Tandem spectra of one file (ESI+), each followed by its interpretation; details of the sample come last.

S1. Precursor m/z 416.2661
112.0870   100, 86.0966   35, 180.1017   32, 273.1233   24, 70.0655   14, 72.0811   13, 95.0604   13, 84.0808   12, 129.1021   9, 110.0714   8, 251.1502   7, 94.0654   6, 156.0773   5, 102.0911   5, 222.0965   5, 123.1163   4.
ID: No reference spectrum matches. Candidate ion formulas, none certain: C22H34N5O3+ (96% of fragment height). Fragments with one fitting formula: 112.0870 C5H10N3+, 95.0604 C5H7N2+, 86.0966 C5H12N+, 72.0811 C4H10N+, 70.0655 C4H8N+. Possible markers: 86.0966 (leucine or isoleucine immonium). tR 175 s.

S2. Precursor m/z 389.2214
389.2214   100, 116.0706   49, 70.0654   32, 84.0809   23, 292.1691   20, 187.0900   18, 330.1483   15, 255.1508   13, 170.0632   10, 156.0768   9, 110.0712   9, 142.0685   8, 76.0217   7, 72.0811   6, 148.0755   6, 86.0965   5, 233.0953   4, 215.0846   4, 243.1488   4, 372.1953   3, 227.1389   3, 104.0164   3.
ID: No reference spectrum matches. Candidate ion formulas, none certain: C17H33N4O4S+ (94% of fragment height); C25H29N2O2+ (57% of fragment height). The first would be C17H32N4O4S as [M+H]+. Mass differences fit C3H9N to 330.1483. Fragments with one fitting formula: 156.0768 C6H10N3O2+, 116.0706 C5H10NO2+, 110.0712 C5H8N3+, 84.0809 C5H10N+, 70.0654 C4H8N+. Possible markers: 110.0712 (histidine immonium), 84.0809 (lysine or pipecolate immonium), 70.0654 (proline immonium). tR 186 s.

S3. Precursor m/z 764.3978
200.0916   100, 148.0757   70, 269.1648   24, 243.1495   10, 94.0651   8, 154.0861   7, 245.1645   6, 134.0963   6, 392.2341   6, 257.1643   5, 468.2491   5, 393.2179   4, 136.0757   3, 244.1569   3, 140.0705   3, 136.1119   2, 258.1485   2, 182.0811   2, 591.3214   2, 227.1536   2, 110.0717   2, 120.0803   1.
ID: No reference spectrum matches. No formula scored well. Fragments with one fitting formula: 154.0861 C8H12NO2+, 134.0963 C9H12N+, 94.0651 C6H8N+. tR 179 s.

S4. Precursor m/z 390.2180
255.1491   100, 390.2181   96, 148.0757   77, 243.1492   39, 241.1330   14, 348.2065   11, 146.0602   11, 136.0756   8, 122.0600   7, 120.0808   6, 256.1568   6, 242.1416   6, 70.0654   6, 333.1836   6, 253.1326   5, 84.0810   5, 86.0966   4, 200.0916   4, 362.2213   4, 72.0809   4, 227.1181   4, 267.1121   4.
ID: Ion formula C24H28N3O2+; adduct and structure open. This scan alone may not settle the call. tR 207 s.

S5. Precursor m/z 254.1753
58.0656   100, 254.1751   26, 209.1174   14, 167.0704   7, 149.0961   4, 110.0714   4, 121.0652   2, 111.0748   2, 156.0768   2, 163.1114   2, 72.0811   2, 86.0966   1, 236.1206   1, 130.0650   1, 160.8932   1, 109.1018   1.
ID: Best ion formula, uncertain: C14H24NO3+. tR 180 s.

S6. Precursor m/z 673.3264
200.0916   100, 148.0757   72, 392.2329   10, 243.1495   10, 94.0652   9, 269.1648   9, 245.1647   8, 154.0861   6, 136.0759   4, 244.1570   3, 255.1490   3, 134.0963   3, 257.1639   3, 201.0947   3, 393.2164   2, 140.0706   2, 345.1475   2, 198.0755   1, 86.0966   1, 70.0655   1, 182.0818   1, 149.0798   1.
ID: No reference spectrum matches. Candidate ion formulas, none certain: C34H49N4O8S+ (97% of fragment height). Fragments with one fitting formula: 154.0861 C8H12NO2+, 94.0652 C6H8N+. tR 215 s.

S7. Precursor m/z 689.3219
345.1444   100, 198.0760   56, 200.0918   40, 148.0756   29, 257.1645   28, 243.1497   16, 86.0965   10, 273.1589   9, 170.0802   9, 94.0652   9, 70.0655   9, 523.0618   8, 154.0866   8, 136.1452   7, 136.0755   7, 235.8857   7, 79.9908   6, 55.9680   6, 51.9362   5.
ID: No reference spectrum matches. Candidate ion formulas, none certain: C42H45N2O7+ (71% of fragment height). Fragments with one fitting formula: 154.0866 C8H12NO2+, 136.0755 C8H10NO+, 94.0652 C6H8N+, 86.0965 C5H12N+, 70.0655 C4H8N+. tR 209 s.

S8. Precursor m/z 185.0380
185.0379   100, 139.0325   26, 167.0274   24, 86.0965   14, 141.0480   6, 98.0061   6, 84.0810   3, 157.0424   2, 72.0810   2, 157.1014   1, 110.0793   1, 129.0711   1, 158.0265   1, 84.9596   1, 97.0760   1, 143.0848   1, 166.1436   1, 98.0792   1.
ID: Main product ions: 167.0274 C7H7N2OS+, 141.0480 C6H9N2S+, 139.0325 C6H7N2S+, 98.0061 C4H4NS+. Likely formula C7H8N2O2S ([M+H]+, ion C7H9N2O2S+). tR 182 s.

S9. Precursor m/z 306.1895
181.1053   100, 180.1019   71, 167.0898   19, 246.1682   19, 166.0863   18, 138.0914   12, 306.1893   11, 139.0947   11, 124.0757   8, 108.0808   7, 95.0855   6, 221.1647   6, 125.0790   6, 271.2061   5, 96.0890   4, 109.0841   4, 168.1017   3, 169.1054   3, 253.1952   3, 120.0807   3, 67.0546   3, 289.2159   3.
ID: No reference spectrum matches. No formula scored well. Mass differences fit C2H4O2 to 246.1682. Fragments with one fitting formula: 138.0914 C8H12NO+, 124.0757 C7H10NO+, 108.0808 C7H10N+, 95.0855 C7H11+. tR 201 s.

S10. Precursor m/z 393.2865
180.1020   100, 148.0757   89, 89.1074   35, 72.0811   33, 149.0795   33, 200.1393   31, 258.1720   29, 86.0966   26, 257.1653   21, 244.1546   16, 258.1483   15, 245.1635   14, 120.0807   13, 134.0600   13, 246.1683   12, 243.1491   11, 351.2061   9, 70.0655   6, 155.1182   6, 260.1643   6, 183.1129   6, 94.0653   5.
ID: Likely formula C21H36N4O3 ([M+H]+, ion C21H37N4O3+). This scan alone may not settle the call. tR 176 s.
Ranked candidates for C21H36N4O3 [M+H]+: COc1ccc(C=CC(=O)NCCCNCCCCNCCCN)cc1OC (in silico) 0.11 | other 0.89

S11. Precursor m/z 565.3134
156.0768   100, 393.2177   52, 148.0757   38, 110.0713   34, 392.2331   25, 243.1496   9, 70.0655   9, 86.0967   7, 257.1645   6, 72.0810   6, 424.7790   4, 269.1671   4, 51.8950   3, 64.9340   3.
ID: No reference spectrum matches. Candidate ion formulas, none certain: C30H41N6O5+ (87% of fragment height). Fragments with one fitting formula: 156.0768 C6H10N3O2+, 110.0713 C5H8N3+, 86.0967 C5H12N+, 72.0810 C4H10N+, 70.0655 C4H8N+. Possible markers: 110.0713 (histidine immonium). tR 180 s.

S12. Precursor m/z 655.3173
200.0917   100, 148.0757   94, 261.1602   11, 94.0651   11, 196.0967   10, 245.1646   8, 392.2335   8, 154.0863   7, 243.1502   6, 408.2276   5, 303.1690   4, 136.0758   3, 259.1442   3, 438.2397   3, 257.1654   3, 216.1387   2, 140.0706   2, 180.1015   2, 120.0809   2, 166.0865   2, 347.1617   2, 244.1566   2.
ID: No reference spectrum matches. No formula scored well. Fragments with one fitting formula: 154.0863 C8H12NO2+, 94.0651 C6H8N+. tR 214 s.

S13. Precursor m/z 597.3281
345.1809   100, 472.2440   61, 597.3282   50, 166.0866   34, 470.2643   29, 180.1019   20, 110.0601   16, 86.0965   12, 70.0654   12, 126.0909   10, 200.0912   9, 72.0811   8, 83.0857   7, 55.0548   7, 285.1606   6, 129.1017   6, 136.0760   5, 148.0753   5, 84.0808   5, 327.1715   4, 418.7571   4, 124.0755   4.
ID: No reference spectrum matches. Candidate ion formulas, none certain: C32H45N4O7+ (91% of fragment height). Fragments with one fitting formula: 166.0866 C9H12NO2+, 126.0909 C7H12NO+, 110.0601 C6H8NO+, 86.0965 C5H12N+, 70.0654 C4H8N+. tR 209 s.

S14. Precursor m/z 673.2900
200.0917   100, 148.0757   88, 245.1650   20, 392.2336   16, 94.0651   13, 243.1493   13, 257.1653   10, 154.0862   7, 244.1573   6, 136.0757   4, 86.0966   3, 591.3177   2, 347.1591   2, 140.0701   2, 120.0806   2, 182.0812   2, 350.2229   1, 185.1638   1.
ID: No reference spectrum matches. Candidate ion formulas, none certain: C33H45N4O9S+ (98% of fragment height). Fragments with one fitting formula: 154.0862 C8H12NO2+, 94.0651 C6H8N+. tR 202 s.

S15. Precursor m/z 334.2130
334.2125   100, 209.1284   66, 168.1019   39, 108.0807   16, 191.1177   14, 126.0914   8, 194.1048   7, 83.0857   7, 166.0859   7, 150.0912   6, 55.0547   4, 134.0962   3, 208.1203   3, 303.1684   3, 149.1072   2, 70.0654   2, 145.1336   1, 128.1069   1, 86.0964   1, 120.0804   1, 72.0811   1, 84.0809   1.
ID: Likely formula C18H27N3O3 ([M+H]+, ion C18H28N3O3+). This scan alone may not settle the call. tR 185 s.

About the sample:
Source given for the study: environmental samples
MS platform: Q Exactive
Method: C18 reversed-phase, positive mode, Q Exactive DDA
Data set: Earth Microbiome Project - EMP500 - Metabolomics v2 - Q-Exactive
